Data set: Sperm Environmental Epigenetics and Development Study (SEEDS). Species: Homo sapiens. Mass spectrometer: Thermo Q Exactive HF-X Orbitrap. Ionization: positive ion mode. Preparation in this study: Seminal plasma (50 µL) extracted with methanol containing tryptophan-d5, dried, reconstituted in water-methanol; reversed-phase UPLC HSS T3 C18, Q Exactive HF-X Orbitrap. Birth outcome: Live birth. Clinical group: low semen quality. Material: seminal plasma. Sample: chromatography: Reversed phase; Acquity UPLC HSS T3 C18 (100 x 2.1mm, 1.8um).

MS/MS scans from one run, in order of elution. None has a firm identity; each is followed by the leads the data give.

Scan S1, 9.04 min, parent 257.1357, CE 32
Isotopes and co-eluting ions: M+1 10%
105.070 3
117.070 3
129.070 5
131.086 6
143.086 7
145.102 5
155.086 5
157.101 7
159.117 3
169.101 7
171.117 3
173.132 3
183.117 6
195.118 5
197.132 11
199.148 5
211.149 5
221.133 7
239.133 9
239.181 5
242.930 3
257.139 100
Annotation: Reads as inorganic or metal-containing ion. This scan alone may not settle the call. Confidence 0.78.

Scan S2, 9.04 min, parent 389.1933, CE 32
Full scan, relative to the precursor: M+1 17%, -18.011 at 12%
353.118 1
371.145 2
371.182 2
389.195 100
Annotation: Likely formula C20H30O6 ([M+Na]+, ion C20H30NaO6+).

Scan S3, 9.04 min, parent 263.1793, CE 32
67.054 3 C5H7+
81.070 5 C6H9+
93.070 4 C7H9+
95.086 7 C7H11+
107.086 4 C8H11+
119.086 3 C9H11+
121.101 8 C9H13+
131.086 3 C10H11+
133.101 3 C10H13+
135.117 5 C10H15+
145.101 4 C11H13+
149.097 3
149.133 3 C11H17+
181.098 7
193.098 4
195.117 6 C15H15+
207.116 13
221.132 15 C17H17+
227.180 4
235.149 6 C18H19+
245.192 3
263.180 100 C20H23+ precursor
Annotation: Tentative composition C20H23+. Confidence 0.61. The spectrum may be mixed.

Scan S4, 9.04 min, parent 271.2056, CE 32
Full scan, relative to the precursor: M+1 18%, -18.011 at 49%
117.070 12 C9H9+
129.070 9 C10H9+
131.086 23 C10H11+
143.085 14 C11H11+
145.102 21 C11H13+
155.085 8 C12H11+
157.101 14 C12H13+
159.117 12 C12H15+
169.101 17 C13H13+
171.117 20 C13H15+
173.132 9 C13H17+
183.117 14 C14H15+
185.131 10
187.149 8 C14H19+
197.132 15 C15H17+
211.148 18 C16H19+
213.165 20 C16H21+
225.165 9 C17H21+
235.148 11
253.152 12
253.206 27
271.204 100 C19H27O+ precursor
Annotation: Ion formula C19H27O+; adduct and structure open. Confidence 1.00.

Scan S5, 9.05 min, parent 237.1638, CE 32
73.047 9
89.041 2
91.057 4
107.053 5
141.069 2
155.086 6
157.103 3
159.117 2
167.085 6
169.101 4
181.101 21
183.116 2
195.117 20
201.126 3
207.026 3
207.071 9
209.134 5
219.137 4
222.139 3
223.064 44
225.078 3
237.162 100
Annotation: Reads as siloxane background ion. This scan alone may not settle the call. Confidence 0.93. The spectrum may be mixed.

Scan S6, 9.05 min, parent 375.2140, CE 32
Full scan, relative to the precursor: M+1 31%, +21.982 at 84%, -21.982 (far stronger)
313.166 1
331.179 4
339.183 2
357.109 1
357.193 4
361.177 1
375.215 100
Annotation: Tentative composition C20H32NaO5+. This ion alone may not settle the call.

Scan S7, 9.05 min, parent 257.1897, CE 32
117.069 14
129.070 30 C10H9+
131.086 29 C10H11+
143.086 34 C11H11+
145.101 32 C11H13+
155.085 23 C12H11+
157.102 38 C12H13+
159.116 19
169.102 30 C13H13+
171.116 20
173.095 14
173.131 17
183.117 31 C14H15+
195.116 27
197.134 55 C15H17+
199.148 28 C15H19+
211.147 23 C16H19+
221.133 41
239.133 51
239.180 29 C18H23+
242.930 39
257.188 100 C18H25O+ precursor
Annotation: Tentative composition C18H25O+. Confidence 0.77. The spectrum may be mixed.

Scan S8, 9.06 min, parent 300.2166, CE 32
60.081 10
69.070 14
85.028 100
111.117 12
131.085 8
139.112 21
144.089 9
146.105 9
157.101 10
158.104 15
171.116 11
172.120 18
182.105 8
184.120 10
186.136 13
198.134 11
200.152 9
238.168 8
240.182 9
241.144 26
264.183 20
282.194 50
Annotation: Low-mass fragments fit 172.120 C6H14N5O+, 139.112 C9H15O+, 111.117 C8H15+, 85.028 C4H5O2+, 69.070 C5H9+, 60.081 C3H10N+. The spectrum may be mixed.

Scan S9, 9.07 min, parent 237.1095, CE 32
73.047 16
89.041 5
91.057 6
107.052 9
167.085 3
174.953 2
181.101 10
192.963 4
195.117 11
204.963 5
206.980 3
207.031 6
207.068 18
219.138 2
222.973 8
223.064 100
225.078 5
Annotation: Reads as siloxane background ion. Confidence 0.95. The spectrum may be mixed.

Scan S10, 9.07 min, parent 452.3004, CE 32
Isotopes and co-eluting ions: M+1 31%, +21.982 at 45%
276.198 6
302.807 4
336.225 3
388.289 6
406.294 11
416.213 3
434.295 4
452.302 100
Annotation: Tentative composition C25H42NO6+.

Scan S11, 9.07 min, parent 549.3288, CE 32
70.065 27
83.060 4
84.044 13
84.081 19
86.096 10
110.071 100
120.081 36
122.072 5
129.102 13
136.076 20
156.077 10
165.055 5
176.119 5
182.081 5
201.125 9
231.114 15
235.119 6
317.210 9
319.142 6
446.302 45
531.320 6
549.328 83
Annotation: Ranked ion formulas (unconfirmed): C28H45N4O7+ (score 0.42, explains 91%). Low-mass fragments fit 136.076 C8H10NO+, 129.102 C6H13N2O+, 120.081 C8H10N+, 110.071 C5H8N3+, 86.096 C5H12N+, 84.081 C5H10N+, 84.044 C4H6NO+, 70.065 C4H8N+. The spectrum may be mixed.

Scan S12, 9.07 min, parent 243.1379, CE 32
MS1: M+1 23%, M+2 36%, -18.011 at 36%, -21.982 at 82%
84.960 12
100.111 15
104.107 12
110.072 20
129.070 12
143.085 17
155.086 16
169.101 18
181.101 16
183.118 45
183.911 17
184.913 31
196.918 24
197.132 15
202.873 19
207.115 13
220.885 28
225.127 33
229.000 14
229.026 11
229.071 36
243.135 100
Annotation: Neutral losses: H2O to 225.127, CH2O2 to 197.132, C2H4O2 to 183.118. Low-mass fragments fit 169.101 C13H13+, 143.085 C11H11+, 129.070 C10H9+, 110.072 C5H8N3+, 104.107 C5H14NO+.

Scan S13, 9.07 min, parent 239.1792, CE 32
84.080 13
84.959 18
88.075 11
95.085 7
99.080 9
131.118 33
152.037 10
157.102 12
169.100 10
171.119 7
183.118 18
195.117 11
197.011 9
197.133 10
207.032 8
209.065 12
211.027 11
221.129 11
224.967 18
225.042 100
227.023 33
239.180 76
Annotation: Low-mass fragments fit 157.102 C12H13+, 95.085 C7H11+. The spectrum may be mixed.

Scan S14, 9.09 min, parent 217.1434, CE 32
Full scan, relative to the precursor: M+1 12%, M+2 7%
55.055 12 C4H7+
67.055 5 C5H7+
70.958 7
81.070 6 C6H9+
83.086 17 C6H11+
93.070 6 C7H9+
97.101 62 C7H13+
99.080 28 C6H11O+
107.086 22 C8H11+
125.096 100 C8H13O+
135.081 22 C9H11O+
153.091 21 C9H13O2+
157.125 11
160.919 6
174.933 6
185.003 7
185.117 7 C10H17O3+
186.969 10
189.022 23
202.962 22
203.014 12
203.128 75 C10H19O4+
Annotation: [M+H]+ of C11H20O4; best candidate, uncertain: Dimethyl azelate, COC(=O)CCCCCCCC(=O)OC. Confidence 0.59.
Structure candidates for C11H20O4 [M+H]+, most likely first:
- Dimethyl azelate, COC(=O)CCCCCCCC(=O)OC, p=0.59
- 10-Methoxy-10-oxodecanoic acid, COC(=O)CCCCCCCCC(=O)O, p=0.04
- not listed, p=0.37

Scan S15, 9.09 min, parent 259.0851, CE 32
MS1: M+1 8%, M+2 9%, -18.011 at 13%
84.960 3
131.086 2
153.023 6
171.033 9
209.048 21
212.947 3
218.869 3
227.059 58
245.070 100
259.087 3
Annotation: Reads as metal adduct ion. Confidence 0.89.
